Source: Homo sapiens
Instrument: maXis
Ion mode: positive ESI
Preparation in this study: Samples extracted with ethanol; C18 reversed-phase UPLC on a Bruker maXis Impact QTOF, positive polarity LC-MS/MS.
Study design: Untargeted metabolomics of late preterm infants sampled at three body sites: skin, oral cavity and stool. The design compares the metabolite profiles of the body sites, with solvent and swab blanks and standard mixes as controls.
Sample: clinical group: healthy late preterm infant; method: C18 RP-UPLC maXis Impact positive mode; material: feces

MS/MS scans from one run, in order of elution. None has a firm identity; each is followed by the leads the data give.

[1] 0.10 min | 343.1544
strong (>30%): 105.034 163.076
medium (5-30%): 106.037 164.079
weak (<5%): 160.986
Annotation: Tentatively Di(propylene glycol) dibenzoate, CC(COCC(C)OC(=O)c1ccccc1)OC(=O)c1ccccc1 (C20H22O5, [M+H]+). Class: Benzene and substituted derivatives. Confidence 0.61.
Annotated peaks: 163.076 C10H11O2+ | 105.034 C7H5O+
Ranked candidates for C20H22O5 [M+H]+: Di(propylene glycol) dibenzoate, CC(COCC(C)OC(=O)c1ccccc1)OC(=O)c1ccccc1: 0.61 | 2-(2-benzoyloxypropoxy)propyl benzoate, CC(COC(=O)c1ccccc1)OCC(C)OC(=O)c1ccccc1: 0.11 | 3-(3-benzoyloxypropoxy)propyl benzoate, O=C(OCCCOCCCOC(=O)c1ccccc1)c1ccccc1: 0.10 | 2-(1-benzoyloxypropan-2-yloxy)propyl benzoate, CC(COC(=O)c1ccccc1)OC(C)COC(=O)c1ccccc1: 0.09 | not listed: 0.09

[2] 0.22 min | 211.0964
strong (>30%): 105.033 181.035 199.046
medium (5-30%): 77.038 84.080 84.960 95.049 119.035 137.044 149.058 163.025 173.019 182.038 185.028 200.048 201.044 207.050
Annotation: The ion is C11H15O4+. Some main peaks are unassigned, so the spectrum may be mixed.

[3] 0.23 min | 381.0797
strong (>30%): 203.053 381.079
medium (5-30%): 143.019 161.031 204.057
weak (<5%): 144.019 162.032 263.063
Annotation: No confident formula. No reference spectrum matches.

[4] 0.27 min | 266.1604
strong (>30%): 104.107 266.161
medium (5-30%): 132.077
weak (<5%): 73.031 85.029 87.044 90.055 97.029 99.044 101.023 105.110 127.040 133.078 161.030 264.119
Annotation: Ion formula probably C11H24NO6+. Confidence 0.81.
Annotated peaks: 266.161 C11H24NO6+ precursor | 104.107 C5H14NO+ | 97.029 C5H5O2+ | 90.055 C3H8NO2+ | 87.044 C4H7O2+
Ranked candidates: C[N+](C)(C)CCOC1OC(CO)C(O)C(O)C1O as [M]+: 0.30 | 5-aminopentyl beta-mannopyranoside, NCCCCCOC1OC(CO)C(O)C(O)C1O as [M+H]+: 0.05 | not listed: 0.65

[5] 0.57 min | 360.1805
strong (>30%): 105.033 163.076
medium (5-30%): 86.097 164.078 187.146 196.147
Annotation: Tentatively Di(propylene glycol) dibenzoate, CC(COCC(C)OC(=O)c1ccccc1)OC(=O)c1ccccc1 (C20H22O5, [M+NH4]+). Confidence 0.62.
Annotated peaks: 163.076 C10H11O2+ | 105.033 C7H5O+
Ranked candidates for C20H22O5 [M+NH4]+: Di(propylene glycol) dibenzoate, CC(COCC(C)OC(=O)c1ccccc1)OC(=O)c1ccccc1: 0.62 | 2-(2-benzoyloxypropoxy)propyl benzoate, CC(COC(=O)c1ccccc1)OCC(C)OC(=O)c1ccccc1: 0.14 | 2-(1-benzoyloxypropan-2-yloxy)propyl benzoate, CC(COC(=O)c1ccccc1)OC(C)COC(=O)c1ccccc1: 0.06 | 3-(3-benzoyloxypropoxy)propyl benzoate, O=C(OCCCOCCCOC(=O)c1ccccc1)c1ccccc1: 0.04 | not listed: 0.14

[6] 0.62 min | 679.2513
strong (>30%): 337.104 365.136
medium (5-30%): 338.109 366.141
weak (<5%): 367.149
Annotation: Ranked ion formulas (unconfirmed): C35H39N2O12+ 0.09. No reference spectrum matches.

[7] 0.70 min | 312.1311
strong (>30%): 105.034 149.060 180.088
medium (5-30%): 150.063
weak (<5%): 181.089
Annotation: Tentatively N2,N2-Dimethylguanosine, CN(C)c1nc2c(ncn2C2OC(CO)C(O)C2O)c(=O)[nH]1 (C12H17N5O5, [M+H]+). Confidence 0.68.
Annotated peaks: 180.088 C7H10N5O+ | 149.060 C9H9O2+ | 105.034 C7H5O+
Ranked candidates for C12H17N5O5 [M+H]+: N2,N2-Dimethylguanosine, CN(C)c1nc2c(ncn2C2OC(CO)C(O)C2O)c(=O)[nH]1: 0.68 | not listed: 0.32

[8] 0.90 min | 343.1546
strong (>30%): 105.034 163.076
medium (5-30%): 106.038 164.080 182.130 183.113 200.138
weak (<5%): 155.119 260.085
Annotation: Tentatively Di(propylene glycol) dibenzoate, CC(COCC(C)OC(=O)c1ccccc1)OC(=O)c1ccccc1 (C20H22O5, [M+H]+). Confidence 0.60.
Annotated peaks: 163.076 C10H11O2+ | 105.034 C7H5O+
Ranked candidates for C20H22O5 [M+H]+: Di(propylene glycol) dibenzoate, CC(COCC(C)OC(=O)c1ccccc1)OC(=O)c1ccccc1: 0.60 | 2-(2-benzoyloxypropoxy)propyl benzoate, CC(COC(=O)c1ccccc1)OCC(C)OC(=O)c1ccccc1: 0.11 | 3-(3-benzoyloxypropoxy)propyl benzoate, O=C(OCCCOCCCOC(=O)c1ccccc1)c1ccccc1: 0.10 | 2-(1-benzoyloxypropan-2-yloxy)propyl benzoate, CC(COC(=O)c1ccccc1)OC(C)COC(=O)c1ccccc1: 0.09 | not listed: 0.10

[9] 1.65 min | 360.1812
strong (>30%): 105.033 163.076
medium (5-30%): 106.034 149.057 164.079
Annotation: Tentatively Di(propylene glycol) dibenzoate, CC(COCC(C)OC(=O)c1ccccc1)OC(=O)c1ccccc1 (C20H22O5, [M+NH4]+). Class: Benzene and substituted derivatives. Confidence 0.63.
Annotated peaks: 163.076 C10H11O2+ | 105.033 C7H5O+
Ranked candidates for C20H22O5 [M+NH4]+: Di(propylene glycol) dibenzoate, CC(COCC(C)OC(=O)c1ccccc1)OC(=O)c1ccccc1: 0.63 | 2-(2-benzoyloxypropoxy)propyl benzoate, CC(COC(=O)c1ccccc1)OCC(C)OC(=O)c1ccccc1: 0.14 | 2-(1-benzoyloxypropan-2-yloxy)propyl benzoate, CC(COC(=O)c1ccccc1)OC(C)COC(=O)c1ccccc1: 0.06 | 3-(3-benzoyloxypropoxy)propyl benzoate, O=C(OCCCOCCCOC(=O)c1ccccc1)c1ccccc1: 0.04 | not listed: 0.13

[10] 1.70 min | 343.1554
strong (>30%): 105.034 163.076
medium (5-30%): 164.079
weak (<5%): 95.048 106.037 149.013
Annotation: Tentatively Di(propylene glycol) dibenzoate, CC(COCC(C)OC(=O)c1ccccc1)OC(=O)c1ccccc1 (C20H22O5, [M+H]+). Confidence 0.61.
Annotated peaks: 163.076 C10H11O2+ | 105.034 C7H5O+
Ranked candidates for C20H22O5 [M+H]+: Di(propylene glycol) dibenzoate, CC(COCC(C)OC(=O)c1ccccc1)OC(=O)c1ccccc1: 0.61 | 2-(2-benzoyloxypropoxy)propyl benzoate, CC(COC(=O)c1ccccc1)OCC(C)OC(=O)c1ccccc1: 0.11 | 3-(3-benzoyloxypropoxy)propyl benzoate, O=C(OCCCOCCCOC(=O)c1ccccc1)c1ccccc1: 0.10 | 2-(1-benzoyloxypropan-2-yloxy)propyl benzoate, CC(COC(=O)c1ccccc1)OC(C)COC(=O)c1ccccc1: 0.09 | not listed: 0.09

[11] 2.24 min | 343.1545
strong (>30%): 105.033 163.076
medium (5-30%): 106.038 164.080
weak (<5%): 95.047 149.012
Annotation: Tentatively Di(propylene glycol) dibenzoate, CC(COCC(C)OC(=O)c1ccccc1)OC(=O)c1ccccc1 (C20H22O5, [M+H]+). Confidence 0.61.
Annotated peaks: 163.076 C10H11O2+ | 105.033 C7H5O+
Ranked candidates for C20H22O5 [M+H]+: Di(propylene glycol) dibenzoate, CC(COCC(C)OC(=O)c1ccccc1)OC(=O)c1ccccc1: 0.61 | 2-(2-benzoyloxypropoxy)propyl benzoate, CC(COC(=O)c1ccccc1)OCC(C)OC(=O)c1ccccc1: 0.11 | 3-(3-benzoyloxypropoxy)propyl benzoate, O=C(OCCCOCCCOC(=O)c1ccccc1)c1ccccc1: 0.10 | 2-(1-benzoyloxypropan-2-yloxy)propyl benzoate, CC(COC(=O)c1ccccc1)OC(C)COC(=O)c1ccccc1: 0.09 | not listed: 0.09

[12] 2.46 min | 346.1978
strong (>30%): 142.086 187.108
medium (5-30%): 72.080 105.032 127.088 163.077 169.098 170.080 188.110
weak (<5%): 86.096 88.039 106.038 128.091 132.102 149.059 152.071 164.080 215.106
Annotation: Tentatively Asp-Val-Leu, CC(C)CC(NC(=O)C(NC(=O)C(N)CC(=O)O)C(C)C)C(=O)O or a related isomer (C15H27N3O6, [M+H]+). Class: Polypeptides. Confidence 0.51.
Annotated peaks: 187.108 C8H15N2O3+ | 169.098 C8H13N2O2+ | 152.071 C8H10NO2+ | 142.086 C7H12NO2+ | 127.088 C6H11N2O+ | 105.032 C5H3N3+• | 72.080 C4H10N+
Ranked candidates for C15H27N3O6 [M+H]+: Asp-Val-Leu, CC(C)CC(NC(=O)C(NC(=O)C(N)CC(=O)O)C(C)C)C(=O)O: 0.18 | Asp-Val-Ile, CCC(C)C(NC(=O)C(NC(=O)C(N)CC(=O)O)C(C)C)C(=O)O: 0.08 | not listed: 0.74

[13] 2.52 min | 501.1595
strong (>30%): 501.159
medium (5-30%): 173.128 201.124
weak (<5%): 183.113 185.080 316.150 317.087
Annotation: The ion is C20H30NaO13+. A better scan would help confirm this.

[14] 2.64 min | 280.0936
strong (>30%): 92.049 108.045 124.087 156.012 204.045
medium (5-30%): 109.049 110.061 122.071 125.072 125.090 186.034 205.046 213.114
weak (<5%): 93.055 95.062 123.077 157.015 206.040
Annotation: By mass alone: 125.072 C6H9N2O+, 122.071 C6H8N3+, 92.049 C6H6N+. No confident formula. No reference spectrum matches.

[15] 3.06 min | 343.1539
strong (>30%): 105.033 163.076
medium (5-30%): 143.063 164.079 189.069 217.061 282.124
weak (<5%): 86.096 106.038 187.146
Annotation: Tentatively Di(propylene glycol) dibenzoate, CC(COCC(C)OC(=O)c1ccccc1)OC(=O)c1ccccc1 (C20H22O5, [M+H]+). Confidence 0.60.
Annotated peaks: 163.076 C10H11O2+ | 105.033 C7H5O+
Ranked candidates for C20H22O5 [M+H]+: Di(propylene glycol) dibenzoate, CC(COCC(C)OC(=O)c1ccccc1)OC(=O)c1ccccc1: 0.60 | 2-(2-benzoyloxypropoxy)propyl benzoate, CC(COC(=O)c1ccccc1)OCC(C)OC(=O)c1ccccc1: 0.11 | 3-(3-benzoyloxypropoxy)propyl benzoate, O=C(OCCCOCCCOC(=O)c1ccccc1)c1ccccc1: 0.10 | 2-(1-benzoyloxypropan-2-yloxy)propyl benzoate, CC(COC(=O)c1ccccc1)OC(C)COC(=O)c1ccccc1: 0.09 | not listed: 0.10
